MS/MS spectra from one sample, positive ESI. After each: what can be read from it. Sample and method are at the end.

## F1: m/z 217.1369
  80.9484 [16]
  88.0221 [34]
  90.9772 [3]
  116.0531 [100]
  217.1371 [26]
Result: C10H21N2OS+; most likely C10H20N2OS as [M+H]+. No structure assigned. Observed at 6.6 min.
Peak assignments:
  m/z 88.0221 C3H6NS+
  m/z 116.0531 C5H10NS+
  m/z 217.1371 C10H21N2OS+ (precursor)

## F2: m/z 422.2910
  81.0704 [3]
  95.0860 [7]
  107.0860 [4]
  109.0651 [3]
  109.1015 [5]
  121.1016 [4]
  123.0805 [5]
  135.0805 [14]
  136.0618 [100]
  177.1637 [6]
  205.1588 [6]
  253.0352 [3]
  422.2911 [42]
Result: Tentative formulas, best first: C25H36N5O+, score 0.53. If C25H36N5O+: assigned ions: 205.1588 C14H21O+, 177.1637 C13H21+, 136.0618 C5H6N5+, 135.0805 C9H11O+, 123.0805 C8H11O+, 109.1015 C8H13+, 95.0860 C7H11+. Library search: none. Observed at 7.7 min.

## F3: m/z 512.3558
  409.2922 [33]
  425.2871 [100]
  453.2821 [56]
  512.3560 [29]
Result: Neutral losses: C3H9N to 453.2821. Tentative formulas, best first: C26H51NNaO7+, score 0.29; C32H50NO2S+, score 0.13. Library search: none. Observed at 7.1 min.

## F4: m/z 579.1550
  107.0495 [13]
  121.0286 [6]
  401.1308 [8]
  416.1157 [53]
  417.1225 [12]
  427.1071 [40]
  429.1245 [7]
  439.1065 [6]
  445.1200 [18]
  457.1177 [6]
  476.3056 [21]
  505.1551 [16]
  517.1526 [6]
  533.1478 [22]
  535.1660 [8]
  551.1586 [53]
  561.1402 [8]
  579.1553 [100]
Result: Neutral losses: CO2 to 535.1660, C2H2O3 to 505.1551. Small ions: 107.0495 C7H7O+. Formula: undetermined. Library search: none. Observed at 7.2 min.

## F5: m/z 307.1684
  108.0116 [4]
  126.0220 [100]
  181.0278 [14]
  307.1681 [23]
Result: Ion formula probably C13H27N2O4S+. Observed at 7.1 min.
Peak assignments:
  m/z 126.0220 C2H8NO3S+
  m/z 181.0278 C4H9N2O4S+
  m/z 307.1681 C13H27N2O4S+ (precursor)

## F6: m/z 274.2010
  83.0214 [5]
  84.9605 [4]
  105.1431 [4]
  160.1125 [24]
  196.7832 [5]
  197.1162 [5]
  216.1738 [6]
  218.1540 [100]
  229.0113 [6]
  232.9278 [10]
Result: Tentative formulas, best first: C14H28NO4+, score 0.60. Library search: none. Observed at 6.6 min.

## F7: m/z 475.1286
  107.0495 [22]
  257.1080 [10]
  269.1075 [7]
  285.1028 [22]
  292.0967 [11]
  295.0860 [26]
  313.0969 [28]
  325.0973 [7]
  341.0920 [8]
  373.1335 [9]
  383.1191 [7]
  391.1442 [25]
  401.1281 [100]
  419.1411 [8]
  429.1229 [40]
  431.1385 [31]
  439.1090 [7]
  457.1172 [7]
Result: Neutral losses: CO2 to 431.1385, CH2O2 to 429.1229, C2H2O3 to 401.1281. Tentative formulas, best first: C29H19N2O5+, score 0.87. Top candidate: [M+H]+ of C29H18N2O5. If C29H19N2O5+: assigned ions: 457.1172 C29H17N2O4+, 439.1090 C29H15N2O3+, 431.1385 C28H19N2O3+, 429.1229 C28H17N2O3+, 401.1281 C27H17N2O2+, 391.1442 C26H19N2O2+, 383.1191 C27H15N2O+, 373.1335 C26H17N2O+, 341.0920 C21H13N2O3+, 325.0973 C21H13N2O2+, 313.0969 C20H13N2O2+, 295.0860 C20H11N2O+, 285.1028 C19H13N2O+, 269.1075 C19H13N2+, 257.1080 C18H13N2+, 107.0495 C7H7O+. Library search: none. Observed at 7.5 min.

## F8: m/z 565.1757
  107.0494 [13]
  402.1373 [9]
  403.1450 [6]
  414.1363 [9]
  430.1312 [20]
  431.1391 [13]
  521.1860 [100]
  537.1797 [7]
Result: Neutral losses: CO2 to 521.1860. Small ions: 107.0494 C7H7O+. Formula: undetermined. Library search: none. Observed at 7.3 min.

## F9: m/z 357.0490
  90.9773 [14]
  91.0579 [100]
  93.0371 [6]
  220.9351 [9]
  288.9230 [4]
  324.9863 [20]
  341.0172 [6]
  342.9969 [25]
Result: Tentative formulas, best first: C15H18ClN2O2S2+, score 0.20. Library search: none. Observed at 7.2 min.

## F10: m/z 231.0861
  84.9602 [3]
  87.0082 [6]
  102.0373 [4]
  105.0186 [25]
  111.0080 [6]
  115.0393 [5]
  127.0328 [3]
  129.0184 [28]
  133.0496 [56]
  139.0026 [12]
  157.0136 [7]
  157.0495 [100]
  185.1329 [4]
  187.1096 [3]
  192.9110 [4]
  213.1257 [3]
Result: C10H15O6+; most likely C10H14O6 as [M+H]+. No structure assigned. Observed at 6.8 min.
Peak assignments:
  m/z 87.0082 C3H3O3+
  m/z 105.0186 C3H5O4+
  m/z 111.0080 C5H3O3+
  m/z 115.0393 C5H7O3+
  m/z 129.0184 C5H5O4+
  m/z 133.0496 C5H9O4+ (loss of C5H6O2)
  m/z 157.0136 C6H5O5+ (loss of C4H10O)
  m/z 157.0495 C7H9O4+ (loss of C3H6O2)
Possible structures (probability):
  5-ethoxy-3-ethoxycarbonyl-3-hydroxy-5-oxopentanoic acid, CCOC(=O)CC(O)(CC(=O)O)C(=O)OCC as [M+H-H2O]+: 0.07
  CCOC(=O)CC(=O)CC(=O)C(=O)OCC as [M+H]+ (in silico): 0.06
  CCOC(=O)CC(O)(CC(=O)OCC)C(=O)O as [M+H-H2O]+: 0.05
  none of these: 0.82

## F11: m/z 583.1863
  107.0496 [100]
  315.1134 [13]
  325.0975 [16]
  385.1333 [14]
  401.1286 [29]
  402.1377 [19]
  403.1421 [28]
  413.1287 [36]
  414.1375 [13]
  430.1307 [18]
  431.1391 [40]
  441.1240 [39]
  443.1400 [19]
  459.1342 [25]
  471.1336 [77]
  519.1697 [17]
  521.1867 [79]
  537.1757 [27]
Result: Small ions: 107.0496 C7H7O+. Tentative formulas, best first: C36H27N2O6+, score 0.30. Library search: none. Observed at 7.2 min.

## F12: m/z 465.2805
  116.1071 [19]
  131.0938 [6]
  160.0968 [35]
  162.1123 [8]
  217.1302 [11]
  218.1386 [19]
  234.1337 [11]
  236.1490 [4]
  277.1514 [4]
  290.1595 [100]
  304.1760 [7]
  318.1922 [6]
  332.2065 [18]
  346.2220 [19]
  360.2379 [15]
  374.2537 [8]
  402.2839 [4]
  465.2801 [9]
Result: Small ions: 162.1123 C7H16NO3+, 160.0968 C7H14NO3+, 116.1071 C6H14NO+. Tentative formulas, best first: C21H41N2O9+, score 0.47. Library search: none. Observed at 7.8 min.

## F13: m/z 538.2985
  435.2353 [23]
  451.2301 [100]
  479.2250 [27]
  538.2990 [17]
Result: Neutral losses: C3H9N to 479.2250. Tentative formulas, best first: C26H45NNaO9+, score 0.48; C32H44NO4S+, score 0.21. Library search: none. Observed at 7.0 min.

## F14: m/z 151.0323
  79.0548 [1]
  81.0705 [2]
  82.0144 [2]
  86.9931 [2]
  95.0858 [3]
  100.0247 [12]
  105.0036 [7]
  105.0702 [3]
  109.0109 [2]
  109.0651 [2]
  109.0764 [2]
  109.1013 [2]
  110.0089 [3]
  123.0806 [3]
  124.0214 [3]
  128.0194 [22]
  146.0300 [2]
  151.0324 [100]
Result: Ion formula probably C7H7N2S+. The call may need more than this one scan. Observed at 6.7 min.

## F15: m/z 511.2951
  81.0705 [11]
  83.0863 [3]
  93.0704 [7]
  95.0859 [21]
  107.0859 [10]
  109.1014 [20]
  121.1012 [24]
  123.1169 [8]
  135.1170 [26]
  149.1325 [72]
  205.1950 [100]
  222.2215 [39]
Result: Tentative formulas, best first: C33H39N2O3+, score 0.60. Top candidate: [M+H]+ of C33H38N2O3. If C33H39N2O3+: fragments: 222.2215 C15H28N+, 205.1950 C15H25+, 149.1325 C11H17+, 135.1170 C10H15+, 123.1169 C9H15+, 121.1012 C9H13+, 109.1014 C8H13+, 107.0859 C8H11+, 95.0859 C7H11+, 93.0704 C7H9+, 81.0705 C6H9+. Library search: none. Observed at 7.5 min.

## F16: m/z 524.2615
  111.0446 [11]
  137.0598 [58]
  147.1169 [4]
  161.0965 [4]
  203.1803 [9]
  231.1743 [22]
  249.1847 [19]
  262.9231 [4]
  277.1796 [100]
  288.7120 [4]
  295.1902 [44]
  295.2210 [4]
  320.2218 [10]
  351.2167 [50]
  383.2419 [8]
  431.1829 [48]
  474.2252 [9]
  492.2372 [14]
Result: Neutral losses: CH4O to 492.2372. Tentative formulas, best first: C23H43NO10P+, score 0.50; C28H39NNaO7+, score 0.28. If C23H43NO10P+: peaks explained: 492.2372 C22H39NO9P+, 474.2252 C22H37NO8P+, 431.1829 C20H32O8P+, 351.2167 C20H31O5+, 320.2218 C19H30NO3+, 295.1902 C17H27O4+, 277.1796 C17H25O3+, 249.1847 C16H25O2+, 231.1743 C16H23O+, 203.1803 C15H23+, 147.1169 C11H15+, 137.0598 C8H9O2+, 111.0446 C6H7O2+. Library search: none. Observed at 7.5 min.

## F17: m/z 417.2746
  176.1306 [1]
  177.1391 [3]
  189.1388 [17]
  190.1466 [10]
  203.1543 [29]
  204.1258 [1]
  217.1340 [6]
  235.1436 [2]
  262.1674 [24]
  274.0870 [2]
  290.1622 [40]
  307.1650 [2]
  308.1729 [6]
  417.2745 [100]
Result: Tentative formulas, best first: C24H37N2O4+, score 0.71. Top candidate: [M+H]+ of C24H36N2O4. If C24H37N2O4+: main product ions: 307.1650 C16H23N2O4+, 217.1340 C13H17N2O+, 203.1543 C13H19N2+, 189.1388 C12H17N2+, 177.1391 C11H17N2+. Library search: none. Observed at 7.1 min.

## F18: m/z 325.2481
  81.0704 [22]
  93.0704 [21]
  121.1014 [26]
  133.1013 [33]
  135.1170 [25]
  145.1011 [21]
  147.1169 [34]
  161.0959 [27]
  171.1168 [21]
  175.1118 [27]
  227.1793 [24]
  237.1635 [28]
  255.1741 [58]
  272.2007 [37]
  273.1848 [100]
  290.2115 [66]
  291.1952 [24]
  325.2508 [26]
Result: Ion formula probably C18H33N2O3+. The call may need more than this one scan. Observed at 6.7 min.
Peak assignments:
  m/z 81.0704 C6H9+
  m/z 93.0704 C7H9+
  m/z 121.1014 C9H13+
  m/z 133.1013 C10H13+
  m/z 135.1170 C10H15+
  m/z 145.1011 C11H13+
  m/z 147.1169 C11H15+
  m/z 161.0959 C11H13O+
  m/z 171.1168 C13H15+
  m/z 175.1118 C12H15O+
  m/z 227.1793 C17H23+ (loss of CH10N2O3)
  m/z 272.2007 C18H26NO+ (loss of 2 H2O + NH3)
  m/z 290.2115 C18H28NO2+ (loss of H2O + NH3)
  m/z 325.2508 C18H33N2O3+ (precursor)

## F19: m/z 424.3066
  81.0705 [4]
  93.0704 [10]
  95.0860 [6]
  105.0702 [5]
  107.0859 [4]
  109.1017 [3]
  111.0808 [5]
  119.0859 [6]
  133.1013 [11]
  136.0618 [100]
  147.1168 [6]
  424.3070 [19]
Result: C25H38N5O+; most likely C25H37N5O as [M+H]+. No structure assigned. Observed at 7.5 min.
Peak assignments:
  m/z 81.0705 C6H9+
  m/z 93.0704 C7H9+
  m/z 95.0860 C7H11+
  m/z 105.0702 C8H9+
  m/z 107.0859 C8H11+
  m/z 111.0808 C7H11O+
  m/z 119.0859 C9H11+
  m/z 133.1013 C10H13+
  m/z 136.0618 C5H6N5+
  m/z 147.1168 C11H15+
  m/z 424.3070 C25H38N5O+ (precursor)

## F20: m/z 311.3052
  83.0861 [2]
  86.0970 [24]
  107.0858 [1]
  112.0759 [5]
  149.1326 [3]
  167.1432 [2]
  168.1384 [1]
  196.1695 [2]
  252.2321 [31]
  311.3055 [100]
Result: C19H39N2O+; most likely C19H39N2O as [M]+. No structure assigned. Observed at 7.5 min.
Peak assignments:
  m/z 83.0861 C6H11+
  m/z 86.0970 C5H12N+
  m/z 112.0759 C6H10NO+
  m/z 149.1326 C11H17+
  m/z 167.1432 C11H19O+
  m/z 196.1695 C12H22NO+
  m/z 252.2321 C16H30NO+ (loss of C3H9N)
  m/z 311.3055 C19H39N2O+ (precursor)

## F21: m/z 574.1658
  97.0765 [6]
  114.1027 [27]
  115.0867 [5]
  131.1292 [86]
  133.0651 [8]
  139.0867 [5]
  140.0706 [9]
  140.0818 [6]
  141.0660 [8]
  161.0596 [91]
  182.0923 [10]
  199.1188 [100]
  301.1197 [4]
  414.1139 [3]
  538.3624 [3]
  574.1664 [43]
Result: Small ions: 141.0660 C6H9N2O2+, 140.0818 C6H10N3O+, 140.0706 C7H10NO2+, 139.0867 C7H11N2O+, 131.1292 C5H15N4+, 114.1027 C5H12N3+, 97.0765 C5H9N2+. Formula: undetermined. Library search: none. Observed at 7.8 min.

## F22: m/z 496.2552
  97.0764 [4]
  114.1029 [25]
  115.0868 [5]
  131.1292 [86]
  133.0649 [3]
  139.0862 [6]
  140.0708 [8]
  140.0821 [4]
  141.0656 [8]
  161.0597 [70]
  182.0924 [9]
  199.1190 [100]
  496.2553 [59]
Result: Small ions: 141.0656 C6H9N2O2+, 140.0708 C7H10NO2+, 131.1292 C5H15N4+, 114.1029 C5H12N3+. Tentative formulas, best first: C26H34N5O5+, score 0.31. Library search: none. Observed at 7.2 min.

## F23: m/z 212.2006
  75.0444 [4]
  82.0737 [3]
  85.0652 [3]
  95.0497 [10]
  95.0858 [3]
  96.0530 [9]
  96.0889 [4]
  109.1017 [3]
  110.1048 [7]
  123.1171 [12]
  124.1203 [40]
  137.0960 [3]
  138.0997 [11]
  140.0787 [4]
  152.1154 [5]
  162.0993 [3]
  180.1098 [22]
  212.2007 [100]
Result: The ion is C13H26NO+. A better scan would help confirm this. Observed at 6.5 min.

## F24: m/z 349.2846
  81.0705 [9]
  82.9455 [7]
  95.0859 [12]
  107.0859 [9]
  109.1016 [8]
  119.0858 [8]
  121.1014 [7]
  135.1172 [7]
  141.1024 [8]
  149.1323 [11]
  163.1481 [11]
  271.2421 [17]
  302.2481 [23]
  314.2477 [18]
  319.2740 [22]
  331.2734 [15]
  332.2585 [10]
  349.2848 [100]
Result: C21H37N2O2+; most likely C21H36N2O2 as [M+H]+. No structure assigned. Observed at 7.4 min.
Peak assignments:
  m/z 81.0705 C6H9+
  m/z 95.0859 C7H11+
  m/z 107.0859 C8H11+
  m/z 109.1016 C8H13+
  m/z 119.0858 C9H11+
  m/z 121.1014 C9H13+
  m/z 135.1172 C10H15+
  m/z 141.1024 C7H13N2O+
  m/z 149.1323 C11H17+
  m/z 163.1481 C12H19+
  m/z 271.2421 C20H31+ (loss of CH6N2O2)
  m/z 302.2481 C20H32NO+ (loss of CH5NO)
  m/z 314.2477 C21H32NO+ (loss of H2O + NH3)
  m/z 319.2740 C20H35N2O+ (loss of CH2O)
  m/z 332.2585 C21H34NO2+ (loss of NH3)
  m/z 349.2848 C21H37N2O2+ (precursor)

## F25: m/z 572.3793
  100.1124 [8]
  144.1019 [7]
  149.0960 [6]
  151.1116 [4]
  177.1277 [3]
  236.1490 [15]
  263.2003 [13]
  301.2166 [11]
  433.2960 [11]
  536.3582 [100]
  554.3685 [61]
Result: Ion formula probably C30H54NO9+. Observed at 7.2 min.
Peak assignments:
  m/z 100.1124 C6H14N+
  m/z 144.1019 C7H14NO2+
  m/z 149.0960 C10H13O+
  m/z 151.1116 C10H15O+
  m/z 236.1490 C10H22NO5+
  m/z 263.2003 C17H27O2+
  m/z 301.2166 C20H29O2+
  m/z 536.3582 C30H50NO7+ (loss of 2 H2O)
  m/z 554.3685 C30H52NO8+ (loss of H2O)

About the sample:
Source given for the study: environmental samples
MS platform: Q Exactive
Preparation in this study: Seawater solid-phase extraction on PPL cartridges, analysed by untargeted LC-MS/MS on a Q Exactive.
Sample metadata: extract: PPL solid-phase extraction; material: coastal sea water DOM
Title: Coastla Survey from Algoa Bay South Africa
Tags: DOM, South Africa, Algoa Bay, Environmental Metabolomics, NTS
